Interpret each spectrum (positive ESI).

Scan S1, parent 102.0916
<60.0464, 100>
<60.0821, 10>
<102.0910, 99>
Best ion formula, uncertain: C5H12NO+. Elutes at 2.5 min.

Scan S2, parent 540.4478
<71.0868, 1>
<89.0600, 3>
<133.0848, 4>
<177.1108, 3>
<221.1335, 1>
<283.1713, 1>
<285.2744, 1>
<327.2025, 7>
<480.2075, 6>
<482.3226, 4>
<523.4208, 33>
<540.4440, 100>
Ion C28H62NO8+, likely [M+NH4]+ of C28H58O8; structure open. A better scan would help confirm this. Confidence 0.77. Elutes at 2.5 min.
Peak formulas, by exact mass: 327.2025 C14H31O8+; 523.4208 C28H59O8+ (NH3 lost); 540.4440 C28H62NO8+ precursor
Chance of each structure for C28H58O8 [M+NH4]+: CCCCCCCCCCCCCCOCCOCCOCCOCCOCCOCCOCCO, p=19%; CCCCCCCCCCCCC(C)OCCOCCOCCOCCOCCOCCOCCO (in silico), p=4%; none of these, p=77%

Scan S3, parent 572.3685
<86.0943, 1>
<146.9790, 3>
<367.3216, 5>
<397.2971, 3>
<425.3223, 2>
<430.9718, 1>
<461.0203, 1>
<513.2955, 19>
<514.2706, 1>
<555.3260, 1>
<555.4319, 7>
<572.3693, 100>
Ion C28H56NNaO7P+, likely [M+Na]+ of C28H56NO7P; structure open. A better scan would help confirm this. Confidence 0.81. Elutes at 2.5 min.
Peak formulas, by exact mass: 367.3216 C23H43O3+; 513.2955 C25H47NaO7P+ (C3H9N lost); 572.3693 C28H56NNaO7P+ precursor

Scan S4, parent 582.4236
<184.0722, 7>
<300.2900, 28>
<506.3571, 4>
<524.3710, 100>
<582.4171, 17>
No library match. No confident formula. Elutes at 2.5 min.

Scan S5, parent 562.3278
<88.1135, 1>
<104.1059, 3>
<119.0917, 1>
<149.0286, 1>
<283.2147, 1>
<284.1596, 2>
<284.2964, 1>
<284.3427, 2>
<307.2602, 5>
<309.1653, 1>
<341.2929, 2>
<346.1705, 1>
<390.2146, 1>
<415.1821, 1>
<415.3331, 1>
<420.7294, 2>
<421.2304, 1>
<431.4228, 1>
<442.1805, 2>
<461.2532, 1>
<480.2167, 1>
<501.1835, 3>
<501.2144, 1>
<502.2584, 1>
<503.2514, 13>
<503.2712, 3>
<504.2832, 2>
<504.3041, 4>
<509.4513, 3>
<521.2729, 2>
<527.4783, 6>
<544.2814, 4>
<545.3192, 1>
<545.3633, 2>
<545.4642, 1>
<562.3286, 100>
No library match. No confident formula. Losses from the precursor: C3H9N to 503.2514. By mass alone: 104.1059 C5H14NO+. Elutes at 2.6 min.

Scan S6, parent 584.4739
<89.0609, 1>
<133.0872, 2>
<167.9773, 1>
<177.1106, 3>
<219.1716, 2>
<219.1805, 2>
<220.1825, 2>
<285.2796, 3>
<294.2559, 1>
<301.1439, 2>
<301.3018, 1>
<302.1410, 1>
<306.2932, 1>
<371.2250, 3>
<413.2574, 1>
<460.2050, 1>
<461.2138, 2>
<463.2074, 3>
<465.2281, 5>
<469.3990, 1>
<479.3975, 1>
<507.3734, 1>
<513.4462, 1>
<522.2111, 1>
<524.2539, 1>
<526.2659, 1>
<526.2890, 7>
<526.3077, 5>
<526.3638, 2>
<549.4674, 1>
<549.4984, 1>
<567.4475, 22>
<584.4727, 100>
Best ion formula, uncertain: C30H66NO9+. Elutes at 2.6 min.

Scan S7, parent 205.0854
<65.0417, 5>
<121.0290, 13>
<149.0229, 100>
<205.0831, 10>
[M+H-H2O]+ of C12H14O4; probably Monobutyl phthalate, CCCCOC(=O)c1ccccc1C(=O)O or a near isomer. Likely class: Benzene and substituted derivatives. Confidence 0.86. Elutes at 2.6 min.
Peak formulas, by exact mass: 121.0290 C7H5O2+ (C5H8O lost); 149.0229 C8H5O3+ (C4H8 lost); 205.0831 C12H13O3+ precursor
Chance of each structure for C12H14O4 [M+H-H2O]+: Monobutyl phthalate, CCCCOC(=O)c1ccccc1C(=O)O, p=41%; none of these, p=59%

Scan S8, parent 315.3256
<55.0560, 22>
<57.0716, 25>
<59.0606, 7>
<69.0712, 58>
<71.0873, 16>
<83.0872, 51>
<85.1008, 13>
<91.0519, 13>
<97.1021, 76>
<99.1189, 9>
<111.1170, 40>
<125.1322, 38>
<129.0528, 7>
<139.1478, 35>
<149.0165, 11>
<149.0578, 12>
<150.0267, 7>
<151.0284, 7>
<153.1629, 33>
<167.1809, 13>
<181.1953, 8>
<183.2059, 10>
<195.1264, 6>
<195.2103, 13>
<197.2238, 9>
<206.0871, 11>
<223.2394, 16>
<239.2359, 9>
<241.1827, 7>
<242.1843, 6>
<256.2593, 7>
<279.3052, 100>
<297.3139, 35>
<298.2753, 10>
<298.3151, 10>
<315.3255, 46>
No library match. No confident formula. Losses from the precursor: H2O to 297.3139. By mass alone: 111.1170 C8H15+, 85.1008 C6H13+, 59.0606 C2H7N2+. Elutes at 2.6 min.

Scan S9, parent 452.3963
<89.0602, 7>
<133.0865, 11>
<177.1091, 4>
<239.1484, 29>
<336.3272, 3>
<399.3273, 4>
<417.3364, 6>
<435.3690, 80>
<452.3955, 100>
[M+NH4]+ of C24H50O6; a weak lead is CCCCCCCCCCCCCCOCCOCCOCCOCCOCCO or something close to it. Likely class: Organooxygen compounds. Confidence 0.63. Elutes at 2.6 min.
Peak formulas, by exact mass: 239.1484 C10H23O6+; 435.3690 C24H51O6+ (NH3 lost); 452.3955 C24H54NO6+ precursor
Chance of each structure for C24H50O6 [M+NH4]+: CCCCCCCCCCCCCCOCCOCCOCCOCCOCCO, p=63%; none of these, p=37%

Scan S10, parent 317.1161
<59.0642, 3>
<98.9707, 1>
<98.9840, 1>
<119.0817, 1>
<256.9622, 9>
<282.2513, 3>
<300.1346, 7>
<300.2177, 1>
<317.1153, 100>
Best ion formula, uncertain: C16H22KO4+. This ion alone may not settle the call. Elutes at 2.6 min.

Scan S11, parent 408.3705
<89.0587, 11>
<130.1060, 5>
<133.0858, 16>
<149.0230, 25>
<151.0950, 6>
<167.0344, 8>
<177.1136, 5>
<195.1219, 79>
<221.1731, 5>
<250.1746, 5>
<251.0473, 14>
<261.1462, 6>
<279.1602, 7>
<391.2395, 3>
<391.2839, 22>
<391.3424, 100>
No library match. No confident formula. Losses from the precursor: NH3 to 391.3424. By mass alone: 89.0587 C4H9O2+. Elutes at 2.7 min.

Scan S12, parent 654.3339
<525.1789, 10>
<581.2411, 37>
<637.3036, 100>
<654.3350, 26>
[M+NH4]+ of C33H50O8P2; best candidate, uncertain: CC(C)(C)c1ccc(OP2(=O)OCC3(CO2)COP(=O)(Oc2ccc(C(C)(C)C)cc2C(C)(C)C)OC3)c(C(C)(C)C)c1. Confidence 0.63. Elutes at 2.7 min.
Peak formulas, by exact mass: 525.1789 C25H35O8P2+; 581.2411 C29H43O8P2+ (C4H11N lost); 637.3036 C33H51O8P2+ (NH3 lost); 654.3350 C33H54NO8P2+ precursor
Chance of each structure for C33H50O8P2 [M+NH4]+: CC(C)(C)c1ccc(OP2(=O)OCC3(CO2)COP(=O)(Oc2ccc(C(C)(C)C)cc2C(C)(C)C)OC3)c(C(C)(C)C)c1, p=63%; none of these, p=37%

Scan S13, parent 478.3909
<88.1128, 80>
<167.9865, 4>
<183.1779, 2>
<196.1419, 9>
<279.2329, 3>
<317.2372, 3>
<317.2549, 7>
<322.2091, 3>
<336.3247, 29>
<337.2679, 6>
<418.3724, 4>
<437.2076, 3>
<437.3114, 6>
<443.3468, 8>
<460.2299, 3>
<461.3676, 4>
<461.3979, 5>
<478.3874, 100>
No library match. Formula candidates: C29H52NO4+, score 0.59. Assuming C29H52NO4+: assigned ions: 336.3247 C22H42NO+, 88.1128 C5H14N+. Elutes at 2.7 min.

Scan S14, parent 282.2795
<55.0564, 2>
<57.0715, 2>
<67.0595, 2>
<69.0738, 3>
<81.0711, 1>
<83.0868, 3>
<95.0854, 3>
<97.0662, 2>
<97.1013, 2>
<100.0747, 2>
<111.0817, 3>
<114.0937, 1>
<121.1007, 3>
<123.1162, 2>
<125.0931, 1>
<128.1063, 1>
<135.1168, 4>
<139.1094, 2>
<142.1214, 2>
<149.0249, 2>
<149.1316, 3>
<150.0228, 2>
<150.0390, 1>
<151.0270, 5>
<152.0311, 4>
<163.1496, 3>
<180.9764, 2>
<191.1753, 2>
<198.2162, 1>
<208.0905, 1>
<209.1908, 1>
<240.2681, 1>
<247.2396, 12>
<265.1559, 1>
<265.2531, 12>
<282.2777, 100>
Ion formula C18H36NO+; adduct and structure open. Elutes at 2.7 min.

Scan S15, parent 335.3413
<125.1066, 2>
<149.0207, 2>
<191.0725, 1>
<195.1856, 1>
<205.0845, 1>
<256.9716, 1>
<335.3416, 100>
Best ion formula, uncertain: C22H43N2+. A better scan would help confirm this. Elutes at 2.7 min.

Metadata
Organism or sample type: Aedes albopictus
Sample metadata: material: eggs; method: QTOF positive mode; time: 11 days post-oviposition; treatment: short day photoperiod (8h light:16h dark), diapause
Data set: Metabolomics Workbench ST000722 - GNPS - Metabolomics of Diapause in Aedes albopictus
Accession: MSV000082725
